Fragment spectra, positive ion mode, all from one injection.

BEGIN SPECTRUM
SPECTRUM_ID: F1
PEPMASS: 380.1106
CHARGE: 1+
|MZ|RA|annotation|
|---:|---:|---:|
|312.123|100||
|334.105|67|C18H17NNaO4+ loss of CH2O2|
|313.126|21||
|335.108|15||
|284.091|5||
|380.115|3|C19H19NNaO6+ (precursor)|
|240.102|2||
END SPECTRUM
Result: Ion C19H19NNaO6+, likely [M+Na]+ of C19H19NO6; structure open. This ion alone may not settle the call. Confidence 0.82. Eluted at 3.7 min.

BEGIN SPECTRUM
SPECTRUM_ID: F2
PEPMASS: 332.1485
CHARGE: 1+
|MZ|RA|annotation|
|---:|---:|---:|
|149.060|100|C9H9O2+|
|285.095|37||
|303.105|26||
|150.064|10||
|105.033|8|C7H5O+|
|284.092|6|C16H14NO4+ loss of C2H8O|
|304.107|5||
|286.098|4||
|302.103|3||
END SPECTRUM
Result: Tentatively Diethylene glycol dibenzoate, O=C(OCCOCCOC(=O)c1ccccc1)c1ccccc1 (C18H18O5, [M+NH4]+). This spectrum alone may not be enough to confirm it. Confidence 0.63. Eluted at 3.7 min.
Structure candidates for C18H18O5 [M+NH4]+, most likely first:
Diethylene glycol dibenzoate, O=C(OCCOCCOC(=O)c1ccccc1)c1ccccc1, p=0.63
something else, p=0.37

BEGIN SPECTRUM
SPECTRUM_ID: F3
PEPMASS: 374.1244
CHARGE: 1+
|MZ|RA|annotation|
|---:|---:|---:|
|300.086|100|C16H14NO5+ loss of C3H6O2|
|346.092|63|C17H16NO7+ loss of C2H4|
|314.066|48|C16H12NO6+ loss of C3H8O|
|301.090|26||
|282.077|13|C16H12NO4+ loss of C3H8O3|
|286.071|9|C15H12NO5+ loss of C4H8O2|
|347.096|9||
|328.118|9|C18H18NO5+ loss of CH2O2|
|329.122|8||
|90.976|7||
|283.079|7||
|338.904|6||
|99.955|6||
|102.030|6||
END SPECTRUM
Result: Ion C19H20NO7+, likely [M+H]+ of C19H19NO7; structure open. Confidence 0.76. Eluted at 3.6 min.

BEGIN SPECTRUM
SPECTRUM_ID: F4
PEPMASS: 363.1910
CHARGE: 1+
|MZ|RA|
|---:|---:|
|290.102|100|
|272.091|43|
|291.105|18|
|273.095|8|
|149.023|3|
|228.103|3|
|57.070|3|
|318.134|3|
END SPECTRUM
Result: Tentative formulas, best first: C19H27N2O5+ (score 0.12, explains 55%). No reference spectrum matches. Eluted at 3.6 min.

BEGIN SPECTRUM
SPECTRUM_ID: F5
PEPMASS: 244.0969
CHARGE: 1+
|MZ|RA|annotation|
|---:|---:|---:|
|244.097|100|C9H19NNaO3S+ (precursor)|
|86.097|14|C5H12N+|
|120.080|2|C8H10N+|
|225.149|2||
|198.989|2||
|121.102|2|C9H13+|
|57.071|2|C4H9+|
|69.070|2|C5H9+|
|109.101|1|C8H13+|
END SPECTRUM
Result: Ion formula probably C9H19NNaO3S+. This scan alone may not settle the call. Confidence 0.71. Eluted at 3.7 min.

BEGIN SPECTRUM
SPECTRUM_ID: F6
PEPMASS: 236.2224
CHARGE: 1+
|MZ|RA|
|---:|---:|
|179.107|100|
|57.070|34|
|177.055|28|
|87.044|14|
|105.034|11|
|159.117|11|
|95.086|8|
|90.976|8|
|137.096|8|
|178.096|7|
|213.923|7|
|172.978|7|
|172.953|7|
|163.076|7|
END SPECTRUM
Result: No confident formula. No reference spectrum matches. Eluted at 3.5 min.

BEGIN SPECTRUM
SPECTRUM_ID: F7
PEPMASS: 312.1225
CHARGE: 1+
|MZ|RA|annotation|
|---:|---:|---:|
|312.122|100|C18H18NO4+ (precursor)|
|284.091|35|C16H14NO4+ loss of C2H4|
|266.081|19|C16H12NO3+ loss of C2H6O|
|240.102|13|C15H14NO2+ loss of C3H4O2|
|285.095|8||
|212.070|6|C13H10NO2+|
|267.084|5||
|73.029|4|C3H5O2+|
|89.060|3||
|156.077|3||
|248.901|3||
|156.011|3||
|266.911|1||
|192.911|1||
END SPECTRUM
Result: Ion C18H18NO4+, likely [M+H]+ of C18H17NO4; structure open. Confidence 0.90. Eluted at 3.7 min.

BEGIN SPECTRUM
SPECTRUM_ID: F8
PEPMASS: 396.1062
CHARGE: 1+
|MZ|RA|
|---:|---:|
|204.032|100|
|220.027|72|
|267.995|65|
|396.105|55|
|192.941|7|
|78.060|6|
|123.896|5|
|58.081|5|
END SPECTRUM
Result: Ion formula probably C19H19NNaO7+. This ion alone may not settle the call. Some main peaks are unassigned, so the spectrum may be mixed. Eluted at 3.6 min.

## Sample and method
Source: Mus musculus
Instrument: Q Exactive
Run type: standard
Method: C18 UHPLC, Q Exactive, positive mode
Material: feces
Strain: C57BL/6N
Project: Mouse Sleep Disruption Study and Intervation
